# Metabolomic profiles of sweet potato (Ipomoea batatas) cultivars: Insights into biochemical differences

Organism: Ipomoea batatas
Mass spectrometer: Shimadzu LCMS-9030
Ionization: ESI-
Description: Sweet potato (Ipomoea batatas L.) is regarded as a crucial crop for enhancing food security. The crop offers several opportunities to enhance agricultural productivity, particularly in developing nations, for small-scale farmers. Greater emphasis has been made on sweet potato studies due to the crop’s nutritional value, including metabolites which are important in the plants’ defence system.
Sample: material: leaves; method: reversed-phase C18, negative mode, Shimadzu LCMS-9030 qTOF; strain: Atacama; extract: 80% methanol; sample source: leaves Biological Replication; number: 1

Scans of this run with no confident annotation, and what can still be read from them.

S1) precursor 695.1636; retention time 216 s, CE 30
strong (>30%): 269.0818 [C16H13O4-] 305.0692 335.0768 [C16H15O8-] 359.0805 [C11H19O13-]
medium (5-30%): 109.0319 147.0454 [C9H7O2-] 149.0599 [C9H9O2-] 159.0498 173.0432 191.0560 [C7H11O6-] 271.0995 353.0873 [C16H17O9-] 505.2512 515.1154 533.1336 695.1630 [C34H31O16- (precursor)]
Result: Composition C34H31O16-; not identified further. Likely class: Organooxygen compounds. (p = 0.99)

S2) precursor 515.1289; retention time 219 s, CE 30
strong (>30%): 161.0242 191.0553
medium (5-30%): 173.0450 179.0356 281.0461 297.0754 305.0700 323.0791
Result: Ranked ion formulas (unconfirmed): C17H28N2O14P- (score 0.10, explains 100%).

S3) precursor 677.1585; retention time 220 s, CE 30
strong (>30%): 173.0439 179.0344 [C9H7O4-] 185.0108 191.0558 [C7H11O6-] 273.0866 353.0870 [C16H17O9-] 359.0603 [C14H15O11-] 360.0643 [C21H12O6-•] 515.1155 [C25H23O12-] 515.1409 [C22H27O14-]
medium (5-30%): 110.9065 325.0702 [C18H13O6-] 327.0298 328.0420 [C13H12O10-•] 404.0559 447.0655
Result: Best ion formula, uncertain: C27H33O20-. This scan alone may not settle the call. (p = 0.72)

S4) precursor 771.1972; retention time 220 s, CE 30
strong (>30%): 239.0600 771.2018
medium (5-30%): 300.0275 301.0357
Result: Composition C33H39O21-; not identified further. This scan alone may not settle the call.

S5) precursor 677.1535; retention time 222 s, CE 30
strong (>30%): 179.0352 [C9H7O4-] 305.0719 327.0327 328.0359 359.0587 360.0632 [C21H12O6-•] 404.0511 [C22H12O8-•] 515.1325 [C29H23O9-]
medium (5-30%): 128.0335 143.0455 173.0450 [C7H9O5-] 191.0549 [C7H11O6-] 237.0192 249.9888 272.0856 335.0776 [C16H15O8-] 341.0886 [C15H17O9-] 353.0869 [C16H17O9-] 403.0471
Result: Likely 3,4,5-tricaffeoylquinic acid, O=C(C=Cc1ccc(O)c(O)c1)OC1CC(O)(C(=O)O)CC(OC(=O)C=Cc2ccc(O)c(O)c2)C1OC(=O)C=Cc1ccc(O)c(O)c1 or a close isomer (C34H30O15, [M-H]-). Likely class: Organooxygen compounds. This scan alone may not settle the call. (p = 0.84).
Ranked candidates for C34H30O15 [M-H]-: 0.45 3,4,5-tricaffeoylquinic acid, O=C(C=Cc1ccc(O)c(O)c1)OC1CC(O)(C(=O)O)CC(OC(=O)C=Cc2ccc(O)c(O)c2)C1OC(=O)C=Cc1ccc(O)c(O)c1; 0.09 1,3,5-Tricaffeoylquinic acid, O=C(C=Cc1ccc(O)c(O)c1)OC1CC(OC(=O)C=Cc2ccc(O)c(O)c2)(C(=O)O)CC(OC(=O)C=Cc2ccc(O)c(O)c2)C1O; 0.07 O=C(C=Cc1ccc(O)c(O)c1)OC1CCC(O)(C(=O)O)C(OC(=O)C=Cc2ccc(O)c(O)c2)C1OC(=O)C=Cc1ccc(O)c(O)c1; 0.04 O=C(C=Cc1ccc(O)c(O)c1)Oc1ccc(C=CC(=O)OC2CC(O)(C(=O)O)CC(O)C2OC(=O)C=Cc2ccc(O)c(O)c2)cc1O (in silico); 0.35 not listed

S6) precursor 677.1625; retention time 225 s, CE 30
strong (>30%): 341.0882 [C15H17O9-] 353.0884 [C16H17O9-] 360.0642 [C21H12O6-•] 404.0525 515.1393 [C22H27O14-]
medium (5-30%): 135.0446 [C8H7O2-] 161.0255 173.0447 [C7H9O5-] 179.0344 [C9H7O4-] 191.0554 [C7H11O6-] 272.0906 323.0744 325.0699 [C18H13O6-] 327.0316 328.0371 335.0773 [C16H15O8-] 359.0588 403.0497 [C15H15O13-] 497.1328
weak (<5%): 143.0419 204.9966 273.0858 273.0954
Result: Best ion formula, uncertain: C27H33O20-. This scan alone may not settle the call. (p = 0.72)

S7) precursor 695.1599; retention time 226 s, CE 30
strong (>30%): 173.0441 179.0354 [C9H7O4-] 191.0556 [C7H11O6-] 335.0764 [C16H15O8-] 339.0522 [C18H11O7-] 340.0555 341.0567 [C7H17O15-] 353.0883 [C16H17O9-] 359.0776 [C18H15O8-] 533.1295 [C25H25O13-]
medium (5-30%): 135.0434 137.0254 149.0611 [C9H9O2-] 189.0621 190.7759 229.0139 255.0647 [C15H11O4-] 269.0800 [C16H13O4-] 271.0979 [C16H15O4-] 295.0611 [C17H11O5-] 315.0870 [C17H15O6-] 337.0939 [C16H17O8-] 341.0892 [C15H17O9-] 489.1350 [C31H21O6-] 489.1458 515.1216 [C25H23O12-] 516.1185 531.1179 695.1631 [C34H31O16- (precursor)]
Result: Likely formula C34H32O16 ([M-H]-, ion C34H31O16-). Likely class: Organooxygen compounds. This scan alone may not settle the call. (p = 0.92).
Ranked candidates for C34H32O16 [M-H]-: 0.08 O=C(C=Cc1ccc(O)c(O)c1)OC1C(O)CC(O)(C(=O)O)CC1OC(=O)C1C(c2ccc(O)c(O)c2)C(C(=O)O)C1c1ccc(O)c(O)c1 (in silico); 0.05 O=C(C=Cc1ccc(O)c(O)c1)OC1CC(O)(C(=O)O)CC(O)C1OC(=O)C1C(c2ccc(O)c(O)c2)C(C(=O)O)C1c1ccc(O)c(O)c1 (in silico); 0.87 not listed

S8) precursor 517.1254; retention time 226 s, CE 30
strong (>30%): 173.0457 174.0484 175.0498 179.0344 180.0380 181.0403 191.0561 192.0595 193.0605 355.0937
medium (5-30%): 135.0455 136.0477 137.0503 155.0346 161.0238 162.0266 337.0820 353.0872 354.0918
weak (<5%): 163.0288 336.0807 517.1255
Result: Likely Isochlorogenic acid A, O=C(C=Cc1ccc(O)c(O)c1)OC1CC(O)(C(=O)O)CC(OC(=O)C=Cc2ccc(O)c(O)c2)C1O or a close isomer (C25H24O12, [M-H]-). What was isolated is the M+2 isotope of that ion. (p = 0.87)

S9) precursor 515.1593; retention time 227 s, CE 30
strong (>30%): 135.0447 [C8H7O2-] 173.0452 [C7H9O5-] 179.0346 [C9H7O4-] 191.0558 [C7H11O6-]
medium (5-30%): 155.0344 [C7H7O4-] 161.0240 [C9H5O3-] 335.0776 [C16H15O8-] 353.0878 [C16H17O9-]
Result: Likely formula C26H28O11 ([M-H]-, ion C26H27O11-). (p = 0.79) The spectrum may be mixed.

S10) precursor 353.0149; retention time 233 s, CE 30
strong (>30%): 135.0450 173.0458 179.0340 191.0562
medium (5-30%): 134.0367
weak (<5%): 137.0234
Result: Ranked ion formulas (unconfirmed): C15H13O6S2- (score 0.11, explains 94%). The spectrum may be mixed.

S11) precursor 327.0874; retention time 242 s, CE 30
strong (>30%): 121.0303 173.0230
medium (5-30%): 145.0295 [C9H5O2-] 159.0449 [C10H7O2-] 197.0601 [C13H9O2-] 205.0499 [C11H9O4-] 221.0600 [C15H9O2-] 225.0531 239.0707 [C15H11O3- (C3H4O3 lost)] 249.0548 [C16H9O3- (C2H6O3 lost)] 251.0705 [C16H11O3- (C2H4O3 lost)] 267.0667 [C16H11O4- (C2H4O2 lost)] 277.0486 [C17H9O4- (CH6O2 lost)] 295.0639 327.0897 [C18H15O6- (precursor)]
weak (<5%): 109.0288 [C6H5O2-] 120.9444
Result: Composition C18H15O6-; not identified further. (p = 0.99)

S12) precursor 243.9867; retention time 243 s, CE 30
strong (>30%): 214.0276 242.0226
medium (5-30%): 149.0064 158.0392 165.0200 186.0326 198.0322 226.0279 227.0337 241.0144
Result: Reads as multiply charged ion. This ion alone may not settle the call. (p = 0.90)

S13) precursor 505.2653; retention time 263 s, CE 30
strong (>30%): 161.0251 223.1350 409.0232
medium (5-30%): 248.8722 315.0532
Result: Best ion formula, uncertain: C24H41O11-. This scan alone may not settle the call.

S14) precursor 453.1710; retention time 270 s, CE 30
strong (>30%): 203.0823 [C11H11N2O2-] 244.1555 [C12H22NO4-] 373.2136 [C21H29N2O4- (SO3 lost)]
medium (5-30%): 116.0512 [C8H6N-] 193.0494 [C10H9O4-] 244.0022 329.2256 453.1733 [C21H29N2O7S- (precursor)]
Result: Likely formula C21H30N2O7S ([M-H]-, ion C21H29N2O7S-). (p = 0.83).
Ranked candidates for C21H30N2O7S [M-H]-: 0.13 O=C(CCCCCCCCCOS(=O)(=O)O)NC(Cc1c[nH]c2ccccc12)C(=O)O (in silico); 0.05 CC(CCCCCCCC(=O)NC(Cc1c[nH]c2ccccc12)C(=O)O)OS(=O)(=O)O (in silico); 0.82 not listed

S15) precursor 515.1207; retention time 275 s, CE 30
strong (>30%): 173.0452 [C7H9O5-] 179.0347 [C9H7O4- caffeate] 191.0560 [C7H11O6- quinate] 353.0885 [C16H17O9-]
medium (5-30%): 135.0447 [C8H7O2- (piece *C=Cc1ccc(O)c(O)c1)] 161.0243 [C9H5O3- (piece *C(=O)C=Cc1ccc(O)c(O)c1)]
Result: Likely 3,4-di-O-caffeoylquinic acid, O=C(C=Cc1ccc(O)c(O)c1)OC1CC(O)(C(=O)O)CC(O)C1OC(=O)C=Cc1ccc(O)c(O)c1 (C25H24O12, [M-H]-). Likely class: Organooxygen compounds. (p = 0.70).
Ranked candidates for C25H24O12 [M-H]-: 0.70 3,4-di-O-caffeoylquinic acid, O=C(C=Cc1ccc(O)c(O)c1)OC1CC(O)(C(=O)O)CC(O)C1OC(=O)C=Cc1ccc(O)c(O)c1; 0.05 Isochlorogenic acid A, O=C(C=Cc1ccc(O)c(O)c1)OC1CC(O)(C(=O)O)CC(OC(=O)C=Cc2ccc(O)c(O)c2)C1O; 0.25 not listed

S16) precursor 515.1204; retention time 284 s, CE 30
strong (>30%): 173.0451 [C7H9O5-] 179.0345 [C9H7O4- caffeate] 191.0561 [C7H11O6- quinate] 353.0896
medium (5-30%): 135.0452 [C8H7O2- (piece *C=Cc1ccc(O)c(O)c1)]
weak (<5%): 155.0346 [C7H7O4-] 161.0245 [C9H5O3- (piece *C(=O)C=Cc1ccc(O)c(O)c1)]
Result: Likely 3,4-di-O-caffeoylquinic acid, O=C(C=Cc1ccc(O)c(O)c1)OC1CC(O)(C(=O)O)CC(O)C1OC(=O)C=Cc1ccc(O)c(O)c1 (C25H24O12, [M-H]-). Likely class: Organooxygen compounds. (p = 0.70).
Ranked candidates for C25H24O12 [M-H]-: 0.70 3,4-di-O-caffeoylquinic acid, O=C(C=Cc1ccc(O)c(O)c1)OC1CC(O)(C(=O)O)CC(O)C1OC(=O)C=Cc1ccc(O)c(O)c1; 0.05 Isochlorogenic acid A, O=C(C=Cc1ccc(O)c(O)c1)OC1CC(O)(C(=O)O)CC(OC(=O)C=Cc2ccc(O)c(O)c2)C1O; 0.25 not listed
